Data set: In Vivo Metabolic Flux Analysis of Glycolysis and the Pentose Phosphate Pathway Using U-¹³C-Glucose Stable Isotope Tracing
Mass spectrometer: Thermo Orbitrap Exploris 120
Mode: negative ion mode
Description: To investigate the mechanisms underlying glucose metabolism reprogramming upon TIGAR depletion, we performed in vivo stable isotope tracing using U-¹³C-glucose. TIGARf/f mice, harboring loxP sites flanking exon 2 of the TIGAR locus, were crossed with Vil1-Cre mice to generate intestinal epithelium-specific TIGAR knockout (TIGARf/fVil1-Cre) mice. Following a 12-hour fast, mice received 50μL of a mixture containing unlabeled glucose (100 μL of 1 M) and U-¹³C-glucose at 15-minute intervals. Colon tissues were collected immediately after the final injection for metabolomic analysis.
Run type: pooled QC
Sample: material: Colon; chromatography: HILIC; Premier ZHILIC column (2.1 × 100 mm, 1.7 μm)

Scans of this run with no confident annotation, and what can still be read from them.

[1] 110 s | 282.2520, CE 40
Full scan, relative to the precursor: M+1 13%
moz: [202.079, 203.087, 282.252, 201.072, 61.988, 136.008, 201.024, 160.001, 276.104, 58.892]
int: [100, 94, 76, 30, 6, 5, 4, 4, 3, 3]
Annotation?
The ion is C18H33O2-. What was isolated is the M+1 isotope of that ion.

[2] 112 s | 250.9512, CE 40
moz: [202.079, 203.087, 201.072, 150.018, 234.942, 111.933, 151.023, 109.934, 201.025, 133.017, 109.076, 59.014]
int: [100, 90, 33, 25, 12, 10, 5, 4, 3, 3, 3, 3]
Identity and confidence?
Reads as inorganic or metal-containing ion. A better scan would help confirm this.

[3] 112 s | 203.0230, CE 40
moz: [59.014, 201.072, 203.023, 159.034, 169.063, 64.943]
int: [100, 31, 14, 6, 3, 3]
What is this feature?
Reads as inorganic or metal-containing ion. A better scan would help confirm this. The spectrum may be mixed.

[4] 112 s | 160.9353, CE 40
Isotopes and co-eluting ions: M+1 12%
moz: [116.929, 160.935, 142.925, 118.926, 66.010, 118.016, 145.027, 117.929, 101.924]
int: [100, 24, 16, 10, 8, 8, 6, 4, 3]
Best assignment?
Reads as inorganic or metal-containing ion.

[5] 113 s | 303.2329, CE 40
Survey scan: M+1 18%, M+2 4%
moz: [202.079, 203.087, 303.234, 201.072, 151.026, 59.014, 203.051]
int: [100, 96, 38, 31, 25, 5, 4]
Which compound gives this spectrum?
Best ion formula, uncertain: C20H31O2-. Much of the strong signal is not assigned to this ion.

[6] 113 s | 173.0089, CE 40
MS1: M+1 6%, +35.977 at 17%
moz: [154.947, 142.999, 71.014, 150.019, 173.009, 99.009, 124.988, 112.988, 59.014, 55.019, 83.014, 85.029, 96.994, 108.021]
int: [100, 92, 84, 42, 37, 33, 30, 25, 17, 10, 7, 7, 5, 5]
ann: [null, "C5H3O5- (CH2O lost)", "C3H3O2-", null, "precursor", "C4H3O3- (C2H2O3 lost)", null, "C4HO4- (C2H4O2 lost)", "C2H3O2-", "C3H3O-", "C4H3O2- (C2H2O4 lost)", "C4H5O2- (C2O4 lost)", "C4HO3- (C2H4O3 lost)", null]
Annotation?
The ion is C6H5O6-. Class: Lactones.

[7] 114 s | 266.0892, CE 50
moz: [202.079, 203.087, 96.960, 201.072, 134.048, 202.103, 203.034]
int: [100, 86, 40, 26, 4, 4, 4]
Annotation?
Best ion formula, uncertain: C10H12N5O4-. Much of the strong signal is not assigned to this ion. The spectrum may be mixed.

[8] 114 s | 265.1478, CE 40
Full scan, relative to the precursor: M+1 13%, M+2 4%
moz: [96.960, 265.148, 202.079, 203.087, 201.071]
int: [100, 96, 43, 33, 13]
ann: ["HO4S-", "precursor", null, null, null]
Which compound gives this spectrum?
Likely Dodecyl sulfate, CCCCCCCCCCCCOS(=O)(=O)O or a close isomer (C12H26O4S, [M-H]-). Class: Organic sulfuric acids and derivatives.
Candidates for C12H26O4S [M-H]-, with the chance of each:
  Dodecyl sulfate, CCCCCCCCCCCCOS(=O)(=O)O 84%
  not listed 16%

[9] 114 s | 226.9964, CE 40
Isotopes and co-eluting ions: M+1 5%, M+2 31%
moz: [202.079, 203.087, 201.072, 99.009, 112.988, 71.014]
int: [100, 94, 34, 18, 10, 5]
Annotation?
The ion is C6H8ClO7-. Another ion of the same compound would help confirm this. Much of the strong signal is not assigned to this ion.

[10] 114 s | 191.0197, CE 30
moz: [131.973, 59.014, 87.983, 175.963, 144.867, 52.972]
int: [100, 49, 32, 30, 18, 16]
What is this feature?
The ion is C6H7O7-. Much of the strong signal is not assigned to this ion. The spectrum may be mixed.

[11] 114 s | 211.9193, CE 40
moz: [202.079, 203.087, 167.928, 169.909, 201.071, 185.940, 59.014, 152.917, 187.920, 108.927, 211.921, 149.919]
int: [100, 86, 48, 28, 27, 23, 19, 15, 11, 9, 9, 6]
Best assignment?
Reads as inorganic or metal-containing ion.

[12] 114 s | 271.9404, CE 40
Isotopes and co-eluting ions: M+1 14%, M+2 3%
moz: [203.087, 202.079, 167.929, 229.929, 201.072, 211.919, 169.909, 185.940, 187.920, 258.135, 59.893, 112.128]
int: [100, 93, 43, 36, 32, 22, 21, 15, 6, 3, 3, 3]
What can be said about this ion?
Mass differences fit C2H2O to 229.929, C2H4O2 to 211.919, C3H2O3 to 185.940.

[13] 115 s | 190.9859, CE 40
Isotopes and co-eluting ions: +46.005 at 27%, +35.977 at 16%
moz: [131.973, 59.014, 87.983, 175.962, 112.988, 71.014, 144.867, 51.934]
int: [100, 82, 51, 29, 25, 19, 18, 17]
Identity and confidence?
Reads as inorganic or metal-containing ion.

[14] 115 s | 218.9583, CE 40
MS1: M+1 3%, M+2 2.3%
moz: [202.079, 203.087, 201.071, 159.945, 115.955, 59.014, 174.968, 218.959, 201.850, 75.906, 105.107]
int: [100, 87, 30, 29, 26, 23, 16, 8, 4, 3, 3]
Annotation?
Mass differences fit CO2 to 174.968.

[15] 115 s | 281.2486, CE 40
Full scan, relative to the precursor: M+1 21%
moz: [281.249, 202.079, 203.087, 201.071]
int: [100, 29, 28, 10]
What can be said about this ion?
The ion is C18H33O2-.

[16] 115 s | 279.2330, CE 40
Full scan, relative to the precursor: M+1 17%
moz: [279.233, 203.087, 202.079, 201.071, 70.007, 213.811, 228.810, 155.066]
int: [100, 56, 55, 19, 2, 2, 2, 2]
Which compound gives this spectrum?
Best ion formula, uncertain: C18H31O2-. Much of the strong signal is not assigned to this ion.
